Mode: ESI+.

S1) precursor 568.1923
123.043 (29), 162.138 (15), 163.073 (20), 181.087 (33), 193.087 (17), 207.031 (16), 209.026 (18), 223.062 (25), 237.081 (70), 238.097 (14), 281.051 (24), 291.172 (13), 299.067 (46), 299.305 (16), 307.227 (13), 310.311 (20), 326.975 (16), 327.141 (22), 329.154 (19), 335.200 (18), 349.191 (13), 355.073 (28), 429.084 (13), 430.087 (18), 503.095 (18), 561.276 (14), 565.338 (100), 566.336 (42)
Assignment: Not annotated. Retention 483 s.

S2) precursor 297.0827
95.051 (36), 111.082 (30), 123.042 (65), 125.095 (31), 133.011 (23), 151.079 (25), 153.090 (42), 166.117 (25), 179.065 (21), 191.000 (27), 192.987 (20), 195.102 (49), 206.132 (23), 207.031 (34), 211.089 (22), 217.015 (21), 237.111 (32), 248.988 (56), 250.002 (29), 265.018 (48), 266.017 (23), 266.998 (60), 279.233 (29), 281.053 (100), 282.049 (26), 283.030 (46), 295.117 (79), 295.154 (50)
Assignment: Tentative composition C12H13F3N2NaO2+. This scan alone may not settle the call. Some main peaks are unassigned, so the spectrum may be mixed. Retention 510 s.

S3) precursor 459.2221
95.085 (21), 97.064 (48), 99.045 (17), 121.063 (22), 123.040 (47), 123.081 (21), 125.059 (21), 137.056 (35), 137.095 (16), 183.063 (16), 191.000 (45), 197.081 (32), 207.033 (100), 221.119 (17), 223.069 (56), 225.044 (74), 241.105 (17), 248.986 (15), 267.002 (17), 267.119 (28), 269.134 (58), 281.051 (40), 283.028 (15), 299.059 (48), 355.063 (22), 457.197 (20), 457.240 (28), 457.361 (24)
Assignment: Fragments with one fitting formula: 123.081 C8H11O+, 99.045 C5H7O2+, 95.085 C7H11+. Retention 549 s.

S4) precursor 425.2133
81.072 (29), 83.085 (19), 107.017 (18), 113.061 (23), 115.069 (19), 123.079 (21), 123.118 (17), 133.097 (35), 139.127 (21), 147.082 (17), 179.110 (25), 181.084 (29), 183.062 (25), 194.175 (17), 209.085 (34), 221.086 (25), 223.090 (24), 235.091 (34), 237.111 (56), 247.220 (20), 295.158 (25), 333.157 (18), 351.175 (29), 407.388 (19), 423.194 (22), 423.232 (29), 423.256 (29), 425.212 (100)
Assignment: Fragments with one fitting formula: 133.097 C5H13N2O2+, 113.061 C6H9O2+, 83.085 C6H11+. Retention 520 s.

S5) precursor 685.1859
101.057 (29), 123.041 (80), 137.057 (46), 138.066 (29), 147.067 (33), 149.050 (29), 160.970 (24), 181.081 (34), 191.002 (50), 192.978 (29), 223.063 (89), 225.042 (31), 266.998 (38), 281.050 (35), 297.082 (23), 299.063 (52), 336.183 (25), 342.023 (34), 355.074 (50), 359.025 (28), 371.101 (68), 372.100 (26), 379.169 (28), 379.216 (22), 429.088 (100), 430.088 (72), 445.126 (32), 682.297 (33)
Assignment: Fragments with one fitting formula: 138.066 C6H8N3O+. Retention 500 s.

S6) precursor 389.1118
101.060 (12, C5H9O2+), 111.079 (23), 113.059 (20, C6H9O2+), 116.063 (10), 121.100 (21), 123.042 (11, C5H6F3+), 123.082 (19), 143.110 (11), 149.045 (34), 159.110 (12), 167.053 (11), 169.086 (24, C9H13O3+), 181.077 (11), 191.002 (31), 207.034 (59, C10H6FNO3+•), 209.017 (15), 210.008 (11), 223.064 (100), 224.065 (29), 225.043 (51, C13H7NO3+•), 226.041 (11), 226.055 (11), 229.017 (13), 267.123 (11), 281.058 (27, C18H8F3+), 299.063 (34), 301.059 (14), 387.204 (79)
Assignment: Tentative composition C20H16F3N2O3+. This scan alone may not settle the call. Retention 589 s.

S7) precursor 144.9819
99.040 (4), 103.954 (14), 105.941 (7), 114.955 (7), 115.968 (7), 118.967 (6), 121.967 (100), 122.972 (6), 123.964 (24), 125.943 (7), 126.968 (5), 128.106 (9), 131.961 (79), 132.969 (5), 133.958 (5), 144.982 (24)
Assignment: Reads as inorganic or metal-containing ion. Retention 489 s.

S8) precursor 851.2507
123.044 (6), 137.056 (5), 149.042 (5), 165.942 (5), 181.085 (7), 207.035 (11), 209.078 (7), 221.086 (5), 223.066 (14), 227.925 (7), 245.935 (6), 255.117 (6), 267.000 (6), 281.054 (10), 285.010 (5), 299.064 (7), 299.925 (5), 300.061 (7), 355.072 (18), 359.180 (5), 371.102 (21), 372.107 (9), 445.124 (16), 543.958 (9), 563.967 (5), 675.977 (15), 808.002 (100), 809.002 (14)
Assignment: Reads as siloxane background ion. This scan alone may not settle the call. Retention 560 s.

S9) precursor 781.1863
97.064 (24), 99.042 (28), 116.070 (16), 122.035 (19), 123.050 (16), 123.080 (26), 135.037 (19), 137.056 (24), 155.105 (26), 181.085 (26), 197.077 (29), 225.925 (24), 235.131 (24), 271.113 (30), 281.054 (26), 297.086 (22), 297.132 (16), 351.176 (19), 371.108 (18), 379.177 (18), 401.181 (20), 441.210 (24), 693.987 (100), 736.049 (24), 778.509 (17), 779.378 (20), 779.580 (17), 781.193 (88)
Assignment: Fragments with one fitting formula: 122.035 C5H4N3O+, 116.070 C5H10NO2+. Retention 531 s.

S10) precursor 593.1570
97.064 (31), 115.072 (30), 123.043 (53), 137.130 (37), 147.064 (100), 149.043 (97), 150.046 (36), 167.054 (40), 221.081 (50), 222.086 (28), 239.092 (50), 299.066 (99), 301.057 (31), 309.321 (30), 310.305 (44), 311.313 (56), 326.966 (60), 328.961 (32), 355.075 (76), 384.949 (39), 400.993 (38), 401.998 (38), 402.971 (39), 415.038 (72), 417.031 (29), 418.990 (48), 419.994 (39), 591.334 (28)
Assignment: Reads as siloxane background ion. This scan alone may not settle the call. Retention 497 s.

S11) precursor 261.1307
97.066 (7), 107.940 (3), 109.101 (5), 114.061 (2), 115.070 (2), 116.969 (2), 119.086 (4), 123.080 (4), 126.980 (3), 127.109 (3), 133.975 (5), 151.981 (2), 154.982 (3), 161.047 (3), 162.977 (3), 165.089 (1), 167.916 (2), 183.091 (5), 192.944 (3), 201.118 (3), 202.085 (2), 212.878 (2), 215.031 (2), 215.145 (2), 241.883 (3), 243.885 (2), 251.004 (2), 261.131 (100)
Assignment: Fragments with one fitting formula: 119.086 C9H11+, 109.101 C8H13+, 97.066 C6H9O+. Retention 593 s.

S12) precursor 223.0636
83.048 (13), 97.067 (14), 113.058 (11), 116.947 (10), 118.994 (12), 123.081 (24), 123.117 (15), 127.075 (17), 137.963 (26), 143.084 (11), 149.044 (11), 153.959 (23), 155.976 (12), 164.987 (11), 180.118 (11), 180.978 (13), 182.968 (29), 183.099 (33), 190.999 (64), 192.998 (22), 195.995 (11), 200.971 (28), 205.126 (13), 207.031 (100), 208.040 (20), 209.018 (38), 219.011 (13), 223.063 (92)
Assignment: No confident match or formula. Retention 596 s.

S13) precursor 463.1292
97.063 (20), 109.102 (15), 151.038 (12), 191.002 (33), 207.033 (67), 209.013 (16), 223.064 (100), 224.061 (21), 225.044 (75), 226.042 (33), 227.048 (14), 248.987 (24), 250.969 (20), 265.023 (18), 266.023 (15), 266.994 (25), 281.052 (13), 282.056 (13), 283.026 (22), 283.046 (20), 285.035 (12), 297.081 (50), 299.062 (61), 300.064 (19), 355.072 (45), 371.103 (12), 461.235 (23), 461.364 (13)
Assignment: Fragments with one fitting formula: 109.102 C8H13+. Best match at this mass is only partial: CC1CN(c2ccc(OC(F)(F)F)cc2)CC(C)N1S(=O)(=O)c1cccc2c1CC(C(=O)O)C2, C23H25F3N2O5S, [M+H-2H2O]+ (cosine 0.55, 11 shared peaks). Retention 596 s.

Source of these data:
Source: Eggerthella lenta
Acquired on: maXis
Preparation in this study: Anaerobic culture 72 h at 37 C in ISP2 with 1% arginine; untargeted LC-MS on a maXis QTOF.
Strain: CC75D52
Method: maXis
Setting: anaerobic, 37 C
Medium: ISP2 with 1% arginine
Time: 72 h
Project: UCSF E lenta cultures of 30 isolates
Tags: culture
Repository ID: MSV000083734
